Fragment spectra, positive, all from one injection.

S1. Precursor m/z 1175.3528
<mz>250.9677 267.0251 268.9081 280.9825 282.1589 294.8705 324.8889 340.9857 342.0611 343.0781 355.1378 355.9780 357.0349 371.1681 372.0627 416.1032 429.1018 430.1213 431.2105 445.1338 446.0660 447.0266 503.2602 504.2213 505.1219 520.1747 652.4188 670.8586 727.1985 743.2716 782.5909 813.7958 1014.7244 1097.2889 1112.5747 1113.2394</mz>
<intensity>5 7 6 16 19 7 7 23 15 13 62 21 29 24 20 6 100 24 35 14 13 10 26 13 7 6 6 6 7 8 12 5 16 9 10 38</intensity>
<assignment>"" "C13H8NaO5+" "" "" "C17H23NaO2+•" "" "" "" "" "C16H16NaO7+" "C17H23O8+" "" "C19H10NaO6+" "" "C22H12O6+•" "" "C18H21O12+" "C20H23NaO9+•" "C17H35O12+" "C19H25O12+" "" "" "" "" "" "" "" "" "" "" "" "" "" "" "" ""</assignment>
Annotation: Best ion formula, uncertain: C56H64NaO26+. tR 58.0 min.

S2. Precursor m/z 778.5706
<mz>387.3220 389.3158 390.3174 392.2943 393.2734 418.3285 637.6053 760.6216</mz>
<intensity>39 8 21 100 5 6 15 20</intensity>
<assignment>"" "C22H46O3P+" "" "C27H38NO+" "C20H42O5P+" "C26H44NO3+" "" ""</assignment>
Annotation: Best ion formula, uncertain: C45H81NO7P+. Class: Glycerophospholipids. tR 57.3 min.

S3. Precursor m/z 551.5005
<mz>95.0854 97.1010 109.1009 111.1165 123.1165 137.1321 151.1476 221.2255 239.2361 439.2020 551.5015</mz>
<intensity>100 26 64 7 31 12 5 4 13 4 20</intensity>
<assignment>"C7H11+" "C7H13+" "C8H13+" "C8H15+" "C9H15+" "C10H17+" "C11H19+" "C16H29+" "C16H31O+" "" "C35H67O4+ precursor"</assignment>
Annotation: The ion is C35H67O4+. Class: Glycerolipids. tR 58.2 min.

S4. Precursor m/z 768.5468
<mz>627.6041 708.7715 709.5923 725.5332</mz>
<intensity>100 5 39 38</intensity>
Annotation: The ion is C41H80NNaO8P+. This scan alone may not settle the call. Much of the strong signal is not assigned to this ion. tR 57.5 min.

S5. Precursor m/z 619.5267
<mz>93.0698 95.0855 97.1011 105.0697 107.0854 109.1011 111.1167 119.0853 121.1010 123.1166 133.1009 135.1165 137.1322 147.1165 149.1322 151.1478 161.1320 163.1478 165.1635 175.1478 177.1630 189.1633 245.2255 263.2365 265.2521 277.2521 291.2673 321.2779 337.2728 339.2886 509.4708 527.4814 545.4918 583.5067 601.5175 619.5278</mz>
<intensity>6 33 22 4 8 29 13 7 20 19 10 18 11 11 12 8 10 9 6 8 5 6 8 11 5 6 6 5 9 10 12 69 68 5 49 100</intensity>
<assignment>"C7H9+" "C7H11+" "C7H13+" "C8H9+" "C8H11+" "C8H13+" "C8H15+" "C9H11+" "C9H13+" "C9H15+" "C10H13+" "C10H15+" "C10H17+" "C11H15+" "C11H17+" "C11H19+" "C12H17+" "C12H19+" "C12H21+" "C13H19+" "C13H21+" "C14H21+" "C18H29+" "C18H31O+" "C18H33O+" "C19H33O+" "C20H35O+" "C21H37O2+" "C21H37O3+" "C21H39O3+" "C36H61O+ loss of C3H10O4" "C36H63O2+ loss of C3H8O3" "C36H65O3+ loss of C3H6O2" "C39H67O3+ loss of 2 H2O" "C39H69O4+ loss of H2O" "C39H71O5+ precursor"</assignment>
Annotation: Likely formula C39H70O5 ([M+H]+, ion C39H71O5+). tR 57.0 min.

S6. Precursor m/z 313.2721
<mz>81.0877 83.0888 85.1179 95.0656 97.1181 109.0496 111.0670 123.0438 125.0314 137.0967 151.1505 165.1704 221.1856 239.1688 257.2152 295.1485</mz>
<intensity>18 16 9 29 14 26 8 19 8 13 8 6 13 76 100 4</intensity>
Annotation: Best ion formula, uncertain: C19H37O3+. This scan alone may not settle the call. Much of the strong signal is not assigned to this ion. tR 58.3 min.

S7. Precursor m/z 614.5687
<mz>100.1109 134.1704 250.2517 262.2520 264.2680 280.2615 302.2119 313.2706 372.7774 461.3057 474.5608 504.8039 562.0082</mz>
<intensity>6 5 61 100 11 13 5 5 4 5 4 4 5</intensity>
<assignment>"" "" "C17H32N+" "C18H32N+" "C18H34N+" "C18H34NO+" "" "" "" "" "" "" ""</assignment>
Annotation: Best ion formula, uncertain: C37H76NO5+. This scan alone may not settle the call. tR 58.3 min.

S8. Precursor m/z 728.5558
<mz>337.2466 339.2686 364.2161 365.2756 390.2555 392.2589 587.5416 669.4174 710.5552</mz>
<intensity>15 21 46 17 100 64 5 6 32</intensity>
<assignment>"" "C24H35O+" "" "" "" "C26H34NO2+" "" "" ""</assignment>
Annotation: Likely formula C41H78NO7P ([M+H]+, ion C41H79NO7P+). Class: Glycerophospholipids. This scan alone may not settle the call. tR 58.1 min.

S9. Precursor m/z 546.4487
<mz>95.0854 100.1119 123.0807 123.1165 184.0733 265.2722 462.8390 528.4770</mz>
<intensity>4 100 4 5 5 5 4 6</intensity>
<assignment>"C7H11+" "C6H14N+" "C8H11O+" "C9H15+" "" "" "" ""</assignment>
Annotation: Best ion formula, uncertain: C34H60NO4+. tR 57.9 min.

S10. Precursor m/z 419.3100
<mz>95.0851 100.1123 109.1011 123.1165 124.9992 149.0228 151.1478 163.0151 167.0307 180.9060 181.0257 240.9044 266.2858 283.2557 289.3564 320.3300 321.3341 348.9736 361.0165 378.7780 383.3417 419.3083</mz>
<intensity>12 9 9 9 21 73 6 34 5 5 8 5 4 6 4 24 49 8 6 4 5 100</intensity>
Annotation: Mass differences fit H3PO4 to 321.3341. Low-mass fragments fit 151.1478 C11H19+, 123.1165 C9H15+, 109.1011 C8H13+, 100.1123 C6H14N+, 95.0851 C7H11+. tR 56.7 min.

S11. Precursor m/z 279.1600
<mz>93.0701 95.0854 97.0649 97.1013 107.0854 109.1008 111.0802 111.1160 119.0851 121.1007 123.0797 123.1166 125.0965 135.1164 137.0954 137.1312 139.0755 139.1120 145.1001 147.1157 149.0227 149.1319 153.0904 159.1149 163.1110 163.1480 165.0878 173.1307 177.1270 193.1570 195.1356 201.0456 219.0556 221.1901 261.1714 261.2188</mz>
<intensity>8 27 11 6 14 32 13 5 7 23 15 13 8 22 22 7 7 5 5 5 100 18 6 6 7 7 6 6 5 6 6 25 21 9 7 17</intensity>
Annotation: Low-mass fragments fit 163.1480 C12H19+, 149.1319 C11H17+, 147.1157 C11H15+, 145.1001 C11H13+, 139.1120 C9H15O+, 139.0755 C8H11O2+, 135.1164 C10H15+, 125.0965 C8H13O+, 123.1166 C9H15+, 121.1007 C9H13+, 119.0851 C9H11+, 111.1160 C8H15+, 111.0802 C7H11O+, 109.1008 C8H13+, 107.0854 C8H11+, 97.1013 C7H13+, 97.0649 C6H9O+, 95.0854 C7H11+, 93.0701 C7H9+. Tentative formulas, best first: C13H27O4S+ (score 0.20, explains 80%). tR 56.8 min.

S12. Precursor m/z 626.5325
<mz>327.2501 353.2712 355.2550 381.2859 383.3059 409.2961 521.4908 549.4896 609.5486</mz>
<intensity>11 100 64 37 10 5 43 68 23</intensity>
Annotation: Best ion formula, uncertain: C37H72NO6+. tR 58.1 min.

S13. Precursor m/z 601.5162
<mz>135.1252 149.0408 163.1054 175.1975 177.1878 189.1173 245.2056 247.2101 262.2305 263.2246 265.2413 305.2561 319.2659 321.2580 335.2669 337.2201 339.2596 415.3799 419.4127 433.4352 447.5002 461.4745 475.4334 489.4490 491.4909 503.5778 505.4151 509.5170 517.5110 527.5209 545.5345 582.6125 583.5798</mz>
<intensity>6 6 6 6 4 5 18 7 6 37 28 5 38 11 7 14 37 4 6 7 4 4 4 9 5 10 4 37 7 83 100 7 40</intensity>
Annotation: Best ion formula, uncertain: C39H69O4+. This scan alone may not settle the call. tR 57.0 min.

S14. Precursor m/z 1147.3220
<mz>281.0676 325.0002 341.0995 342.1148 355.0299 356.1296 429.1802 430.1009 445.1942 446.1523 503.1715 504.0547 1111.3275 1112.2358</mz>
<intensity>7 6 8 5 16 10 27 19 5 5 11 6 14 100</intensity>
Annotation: Best ion formula, uncertain: C54H60NaO26+. Much of the strong signal is not assigned to this ion. tR 58.0 min.

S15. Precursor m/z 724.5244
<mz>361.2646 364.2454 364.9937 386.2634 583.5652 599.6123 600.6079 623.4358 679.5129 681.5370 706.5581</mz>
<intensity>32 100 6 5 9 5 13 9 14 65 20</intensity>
<assignment>"" "C21H34NO4+" "" "" "" "" "" "" "" "" ""</assignment>
Annotation: Best ion formula, uncertain: C41H75NO7P+. tR 57.7 min.

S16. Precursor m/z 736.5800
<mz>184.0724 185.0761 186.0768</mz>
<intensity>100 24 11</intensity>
<assignment>"C5H15NO4P+" "" ""</assignment>
Annotation: A weak lead: PC O-32:0;O, C40H82NO8P, [M+H]+. tR 56.9 min.

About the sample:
Sample origin: Mus musculus
Acquired on: LTQ Orbitrap Velos
Time: 1 days
Method: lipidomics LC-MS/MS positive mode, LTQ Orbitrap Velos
Material: lung
Project: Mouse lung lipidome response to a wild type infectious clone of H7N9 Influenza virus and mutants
